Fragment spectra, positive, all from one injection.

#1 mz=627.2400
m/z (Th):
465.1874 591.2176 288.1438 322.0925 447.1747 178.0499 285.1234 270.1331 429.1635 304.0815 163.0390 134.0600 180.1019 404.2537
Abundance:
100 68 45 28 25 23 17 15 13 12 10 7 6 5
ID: Likely formula C28H38N2O14 ([M+H]+, ion C28H39N2O14+). Estimated probability 0.72. RT 4.5 min.
Peak formulas, by exact mass: 134.0600 = C8H8NO+; 163.0390 = C9H7O3+; 178.0499 = C9H8NO3+; 180.1019 = C10H14NO2+; 270.1331 = C13H20NO5+; 285.1234 = C16H17N2O3+; 288.1438 = C13H22NO6+; 304.0815 = C15H14NO6+; 322.0925 = C15H16NO7+; 447.1747 = C19H29NO11+•; 465.1874 = C22H29N2O9+; 591.2176 = C28H35N2O12+ (2 H2O lost)

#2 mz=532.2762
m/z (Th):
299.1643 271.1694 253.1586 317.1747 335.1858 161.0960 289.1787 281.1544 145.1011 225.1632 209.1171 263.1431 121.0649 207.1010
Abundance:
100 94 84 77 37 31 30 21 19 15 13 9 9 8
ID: Likely formula C25H38O11 ([M+NH4]+, ion C25H42NO11+). Estimated probability 0.91. RT 4.9 min.
Peak formulas, by exact mass: 121.0649 = C8H9O+; 145.1011 = C11H13+; 161.0960 = C11H13O+; 209.1171 = C12H17O3+; 253.1586 = C18H21O+; 263.1431 = C19H19O+; 271.1694 = C18H23O2+; 281.1544 = C19H21O2+; 335.1858 = C19H27O5+

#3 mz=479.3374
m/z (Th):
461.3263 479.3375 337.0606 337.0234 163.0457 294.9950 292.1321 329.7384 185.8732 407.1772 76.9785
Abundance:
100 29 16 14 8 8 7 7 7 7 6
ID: Ion formula probably C28H47O6+. This scan alone may not settle the call. Estimated probability 0.89. RT 6.4 min.
Peak formulas, by exact mass: 461.3263 = C28H45O5+ (H2O lost); 479.3375 = C28H47O6+ precursor

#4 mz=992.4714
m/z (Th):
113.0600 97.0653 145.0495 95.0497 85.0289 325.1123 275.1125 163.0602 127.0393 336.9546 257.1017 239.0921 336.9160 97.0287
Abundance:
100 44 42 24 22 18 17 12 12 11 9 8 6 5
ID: Ion formula probably C46H74NO22+. Estimated probability 0.74. RT 5.5 min.
Peak formulas, by exact mass: 85.0289 = C4H5O2+; 95.0497 = C6H7O+; 97.0287 = C5H5O2+; 97.0653 = C6H9O+; 113.0600 = C6H9O2+; 127.0393 = C6H7O3+; 145.0495 = C6H9O4+; 163.0602 = C6H11O5+; 239.0921 = C12H15O5+; 257.1017 = C12H17O6+; 275.1125 = C12H19O7+; 325.1123 = C12H21O10+; 336.9160 = C4HO18+; 336.9546 = C5H5O17+

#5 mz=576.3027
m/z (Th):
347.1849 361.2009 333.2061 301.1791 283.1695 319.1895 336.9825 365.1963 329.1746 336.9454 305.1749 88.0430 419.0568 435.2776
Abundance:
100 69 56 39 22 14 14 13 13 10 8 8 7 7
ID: The ion is C27H46NO12+. This scan alone may not settle the call. Some main peaks are unassigned, so the spectrum may be mixed. RT 5.6 min.

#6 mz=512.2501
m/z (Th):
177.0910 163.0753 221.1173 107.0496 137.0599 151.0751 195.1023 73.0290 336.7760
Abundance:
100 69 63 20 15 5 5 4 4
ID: Ranked ion formulas (unconfirmed): C25H38NO10+ 0.52. If right, neutral C25H34O10, [M+NH4]+. If C25H38NO10+: assigned ions: 221.1173 C13H17O3+, 195.1023 C11H15O3+, 177.0910 C11H13O2+, 163.0753 C10H11O2+, 151.0751 C9H11O2+, 137.0599 C8H9O2+, 107.0496 C7H7O+, 73.0290 C3H5O2+. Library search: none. RT 4.5 min.

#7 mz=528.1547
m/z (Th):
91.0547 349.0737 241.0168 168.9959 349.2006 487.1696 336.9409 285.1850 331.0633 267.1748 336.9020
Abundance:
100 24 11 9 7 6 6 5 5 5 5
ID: Fragments with one fitting formula: 91.0547 C7H7+. Ranked ion formulas (unconfirmed): C23H30NO11S+ 0.27. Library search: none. RT 5.4 min.

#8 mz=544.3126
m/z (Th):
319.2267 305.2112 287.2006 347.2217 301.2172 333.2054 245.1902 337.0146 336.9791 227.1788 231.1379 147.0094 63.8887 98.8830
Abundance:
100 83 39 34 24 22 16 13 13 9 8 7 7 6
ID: Ranked ion formulas (unconfirmed): C27H46NO10+ 0.69. If C27H46NO10+: fragment formulas: 347.2217 C21H31O4+, 333.2054 C20H29O4+, 319.2267 C20H31O3+, 305.2112 C19H29O3+, 301.2172 C20H29O2+, 287.2006 C19H27O2+, 245.1902 C17H25O+, 231.1379 C15H19O2+. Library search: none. RT 6.0 min.

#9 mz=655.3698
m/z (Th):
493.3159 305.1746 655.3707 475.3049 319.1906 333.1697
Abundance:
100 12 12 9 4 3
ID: Ranked ion formulas (unconfirmed): C34H55O12+ 0.65. If right, neutral C34H54O12, [M+H]+. If C34H55O12+: peaks explained: 493.3159 C28H45O7+, 475.3049 C28H43O6+, 319.1906 C19H27O4+, 305.1746 C18H25O4+. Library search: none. RT 5.2 min.

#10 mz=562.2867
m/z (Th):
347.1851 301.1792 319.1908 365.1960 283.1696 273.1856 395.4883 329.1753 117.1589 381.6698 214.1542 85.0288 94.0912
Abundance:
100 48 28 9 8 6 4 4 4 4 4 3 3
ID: Likely formula C26H40O12 ([M+NH4]+, ion C26H44NO12+). Some main peaks are unassigned, so the spectrum may be mixed. RT 4.8 min.

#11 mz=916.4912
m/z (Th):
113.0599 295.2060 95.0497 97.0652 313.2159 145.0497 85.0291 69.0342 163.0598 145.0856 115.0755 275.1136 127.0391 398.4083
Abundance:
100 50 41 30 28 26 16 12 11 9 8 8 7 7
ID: Tentatively CC=C(C)C(=O)OC1CC2C(CC=C3CC(OC4CC(OC)C(OC5OC(COC6OC(CO)C(O)C(O)C6O)C(O)C(O)C5O)C(C)O4)CCC32C)C2(O)CCC(C(C)=O)C12C or a related isomer (C45H70O18, [M+NH4]+). Likely class: Steroids and steroid derivatives. Estimated probability 0.61. RT 6.4 min.
Candidates for C45H70O18 [M+NH4]+, with the chance of each: CC=C(C)C(=O)OC1CC2C(CC=C3CC(OC4CC(OC)C(OC5OC(COC6OC(CO)C(O)C(O)C6O)C(O)C(O)C5O)C(C)O4)CCC32C)C2(O)CCC(C(C)=O)C12C (61%); something else (39%)
Peak formulas, by exact mass: 69.0342 = C4H5O+; 85.0291 = C4H5O2+; 95.0497 = C6H7O+; 97.0652 = C6H9O+; 113.0599 = C6H9O2+; 115.0755 = C6H11O2+; 127.0391 = C6H7O3+; 145.0497 = C6H9O4+; 145.0856 = C7H13O3+; 163.0598 = C6H11O5+; 275.1136 = C12H19O7+; 295.2060 = C21H27O+; 313.2159 = C21H29O2+

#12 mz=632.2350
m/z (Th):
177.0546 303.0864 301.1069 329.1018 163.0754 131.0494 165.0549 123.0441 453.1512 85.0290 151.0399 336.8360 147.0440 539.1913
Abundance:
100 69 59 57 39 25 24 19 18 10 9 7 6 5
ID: Fragments with one fitting formula: 85.0290 C4H5O2+. Ranked ion formulas (unconfirmed): C31H38NO13+ 0.49. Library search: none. RT 4.6 min.

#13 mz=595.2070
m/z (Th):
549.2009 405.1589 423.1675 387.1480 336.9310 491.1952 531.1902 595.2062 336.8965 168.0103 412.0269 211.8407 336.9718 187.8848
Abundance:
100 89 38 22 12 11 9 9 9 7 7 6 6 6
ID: Ranked ion formulas (unconfirmed): C26H35N4O10S+ 0.27. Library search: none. RT 5.2 min.

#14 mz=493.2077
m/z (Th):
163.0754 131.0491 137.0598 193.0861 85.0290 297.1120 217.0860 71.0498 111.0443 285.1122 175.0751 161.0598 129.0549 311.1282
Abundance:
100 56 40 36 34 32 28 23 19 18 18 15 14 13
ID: Likely formula C25H32O10 ([M+H]+, ion C25H33O10+). Estimated probability 0.81. RT 4.5 min.
Peak formulas, by exact mass: 71.0498 = C4H7O+; 85.0290 = C4H5O2+; 111.0443 = C6H7O2+; 129.0549 = C6H9O3+; 131.0491 = C9H7O+; 137.0598 = C8H9O2+; 161.0598 = C10H9O2+; 163.0754 = C10H11O2+; 175.0751 = C11H11O2+; 193.0861 = C11H13O3+; 217.0860 = C13H13O3+; 285.1122 = C17H17O4+; 297.1120 = C18H17O4+; 311.1282 = C19H19O4+

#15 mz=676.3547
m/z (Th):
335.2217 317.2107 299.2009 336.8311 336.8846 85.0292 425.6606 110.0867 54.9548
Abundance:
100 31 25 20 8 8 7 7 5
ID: Likely formula C32H50O14 ([M+NH4]+, ion C32H54NO14+). Estimated probability 0.71. RT 4.3 min.
Peak formulas, by exact mass: 85.0292 = C4H5O2+; 299.2009 = C20H27O2+; 317.2107 = C20H29O3+; 335.2217 = C20H31O4+

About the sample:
Sample origin: Wollemia nobilis
Instrument: Orbitrap Fusion
Run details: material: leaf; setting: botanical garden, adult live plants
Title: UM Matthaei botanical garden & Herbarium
